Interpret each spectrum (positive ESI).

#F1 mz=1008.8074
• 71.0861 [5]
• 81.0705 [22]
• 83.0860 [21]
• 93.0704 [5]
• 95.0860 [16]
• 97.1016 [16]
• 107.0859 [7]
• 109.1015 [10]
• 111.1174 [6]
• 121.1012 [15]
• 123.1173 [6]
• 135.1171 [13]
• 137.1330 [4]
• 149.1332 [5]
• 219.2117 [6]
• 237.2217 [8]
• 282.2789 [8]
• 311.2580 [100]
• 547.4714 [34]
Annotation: By mass alone: 149.1332 C11H17+, 135.1171 C10H15+, 123.1173 C9H15+, 121.1012 C9H13+, 111.1174 C8H15+, 109.1015 C8H13+, 107.0859 C8H11+, 97.1016 C7H13+, 95.0860 C7H11+, 93.0704 C7H9+, 83.0860 C6H11+, 81.0705 C6H9+. tR 759 s.

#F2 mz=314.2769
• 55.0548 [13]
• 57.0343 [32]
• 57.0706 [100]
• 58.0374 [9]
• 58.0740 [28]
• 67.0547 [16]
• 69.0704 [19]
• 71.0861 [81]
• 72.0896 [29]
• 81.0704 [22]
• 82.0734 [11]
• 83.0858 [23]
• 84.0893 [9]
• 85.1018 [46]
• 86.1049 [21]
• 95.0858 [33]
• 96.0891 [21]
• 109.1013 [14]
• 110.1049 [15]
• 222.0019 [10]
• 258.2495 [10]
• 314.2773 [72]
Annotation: By mass alone: 109.1013 C8H13+, 95.0858 C7H11+, 85.1018 C6H13+, 83.0858 C6H11+, 81.0704 C6H9+, 71.0861 C5H11+, 69.0704 C5H9+, 67.0547 C5H7+, 55.0548 C4H7+. tR 768 s.

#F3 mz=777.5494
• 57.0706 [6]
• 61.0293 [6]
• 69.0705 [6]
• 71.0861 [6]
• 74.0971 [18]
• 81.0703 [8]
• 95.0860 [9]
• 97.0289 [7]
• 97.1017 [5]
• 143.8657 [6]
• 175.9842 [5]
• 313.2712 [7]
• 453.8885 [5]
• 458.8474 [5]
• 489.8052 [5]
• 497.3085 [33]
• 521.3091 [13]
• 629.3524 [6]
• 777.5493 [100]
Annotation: By mass alone: 97.1017 C7H13+, 97.0289 C5H5O2+, 95.0860 C7H11+, 81.0703 C6H9+, 74.0971 C4H12N+, 71.0861 C5H11+, 69.0705 C5H9+. tR 758 s.

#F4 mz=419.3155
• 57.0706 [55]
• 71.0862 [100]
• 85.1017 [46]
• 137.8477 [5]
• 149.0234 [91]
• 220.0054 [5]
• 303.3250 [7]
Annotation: By mass alone: 149.0234 C8H5O3+, 85.1017 C6H13+, 71.0862 C5H11+. tR 763 s.

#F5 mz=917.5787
• 217.7621 [15]
• 465.2272 [26] [C26H31N3O5+•]
• 479.2441 [19] [C29H35O6+]
• 480.2496 [5]
• 491.2074 [7] [C29H31O7+]
• 493.2558 [9]
• 501.2234 [6] [C38H29O+]
• 503.2448 [54]
• 521.2566 [20]
• 537.2487 [12] [C29H35N3O7+•]
• 547.2338 [12] [C30H33N3O7+•]
• 551.2661 [100] [C33H35N4O4+]
• 552.2729 [39] [C30H38N3O7+]
• 565.2449 [46] [C33H33N4O5+]
• 579.2598 [59]
• 606.2422 [9]
• 607.2556 [22] [C35H35N4O6+]
• 621.2661 [6]
• 639.2801 [45]
• 830.5645 [10]
• 885.5490 [11]
• 917.5723 [10] [C56H77N4O7+ (precursor)]
Annotation: Best ion formula, uncertain: C56H77N4O7+. Estimated probability 0.54. tR 759 s.
Ranked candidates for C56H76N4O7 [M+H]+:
  C=Cc1c(C)c2cc3nc(c4c5nc(cc6[nH]c(cc1[nH]2)c(C)c6CC)C(C)=C5C(=O)OC4(OC)C(=O)OC)C(CCC(=O)OCC=C(C)CCCC(C)CCCC(C)CCCC(C)C)C3C: 0.27
  C=Cc1c2[nH]c(c1C)C=C1N=C(C(=C(O)C(=O)OC)C3=NC(=CC4=NC(=C2)C(C)=C4CC)C(C)=C3C(=O)OC)C(CCC(=O)OCC=C(C)CCCC(C)CCCC(C)CCCC(C)C)C1C: 0.04
  none of these: 0.69

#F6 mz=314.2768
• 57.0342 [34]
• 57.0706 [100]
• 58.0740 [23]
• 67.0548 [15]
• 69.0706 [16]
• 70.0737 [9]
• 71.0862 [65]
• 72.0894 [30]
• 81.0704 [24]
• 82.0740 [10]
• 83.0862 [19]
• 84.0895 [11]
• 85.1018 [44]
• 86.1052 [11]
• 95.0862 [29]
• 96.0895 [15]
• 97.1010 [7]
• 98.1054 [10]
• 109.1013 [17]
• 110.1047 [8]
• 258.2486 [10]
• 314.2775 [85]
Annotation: By mass alone: 109.1013 C8H13+, 95.0862 C7H11+, 85.1018 C6H13+, 83.0862 C6H11+, 81.0704 C6H9+, 71.0862 C5H11+, 67.0548 C5H7+. tR 762 s.

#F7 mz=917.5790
• 217.7607 [15]
• 465.2264 [24] [C26H31N3O5+•]
• 479.2446 [21]
• 480.2460 [8]
• 491.2088 [9]
• 493.2596 [6] [C30H37O6+]
• 503.2436 [56] [C31H35O6+]
• 521.2542 [14] [C31H37O7+]
• 537.2471 [12] [C29H35N3O7+•]
• 547.2299 [12]
• 551.2651 [100] [C30H37N3O7+•]
• 552.2731 [33] [C30H38N3O7+]
• 565.2438 [37]
• 579.2605 [45] [C34H35N4O5+]
• 580.2675 [5]
• 606.2470 [8]
• 607.2553 [17] [C35H35N4O6+]
• 621.2678 [8]
• 639.2806 [37]
• 830.5608 [8]
• 885.5466 [7]
• 917.5794 [6] [C56H77N4O7+ (precursor)]
Annotation: Best ion formula, uncertain: C56H77N4O7+. Estimated probability 0.54. tR 765 s.
Ranked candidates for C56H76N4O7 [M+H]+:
  C=Cc1c(C)c2cc3nc(c4c5nc(cc6[nH]c(cc1[nH]2)c(C)c6CC)C(C)=C5C(=O)OC4(OC)C(=O)OC)C(CCC(=O)OCC=C(C)CCCC(C)CCCC(C)CCCC(C)C)C3C: 0.27
  C=Cc1c2[nH]c(c1C)C=C1N=C(C(=C(O)C(=O)OC)C3=NC(=CC4=NC(=C2)C(C)=C4CC)C(C)=C3C(=O)OC)C(CCC(=O)OCC=C(C)CCCC(C)CCCC(C)CCCC(C)C)C1C: 0.04
  none of these: 0.69

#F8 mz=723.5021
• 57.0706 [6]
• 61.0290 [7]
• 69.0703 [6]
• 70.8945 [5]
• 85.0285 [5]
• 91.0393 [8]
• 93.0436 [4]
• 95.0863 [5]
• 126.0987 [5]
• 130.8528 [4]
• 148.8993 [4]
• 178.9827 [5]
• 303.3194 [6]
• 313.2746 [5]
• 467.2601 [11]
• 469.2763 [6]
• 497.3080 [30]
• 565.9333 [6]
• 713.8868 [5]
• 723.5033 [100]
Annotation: By mass alone: 91.0393 C3H7O3+, 85.0285 C4H5O2+, 69.0703 C5H9+, 61.0290 C2H5O2+. tR 770 s.

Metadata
Species: Nostoc sp. PCC 7120
Mass spectrometer: Q Exactive HF
Method: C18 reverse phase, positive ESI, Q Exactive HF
Material: cell pellet
Extract: methanol-water (4:1)
Project: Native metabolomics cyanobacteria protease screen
